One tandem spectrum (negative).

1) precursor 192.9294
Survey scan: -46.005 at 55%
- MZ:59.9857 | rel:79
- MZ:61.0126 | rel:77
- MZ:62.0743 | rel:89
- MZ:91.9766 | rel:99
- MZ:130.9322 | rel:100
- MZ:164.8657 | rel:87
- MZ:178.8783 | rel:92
Likely inorganic or metal-containing ion. Retention 1403 s. CE 53.

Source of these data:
Organism or sample type: Rattus norvegicus
Instrument: Thermo Q Exactive Orbitrap
Material: serum
Time: 3 weeks treatment
Treatment: fluoxetine
Dose: 15 mg/kg/day
Health: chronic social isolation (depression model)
This injection: group: Chronic social isolation
Study: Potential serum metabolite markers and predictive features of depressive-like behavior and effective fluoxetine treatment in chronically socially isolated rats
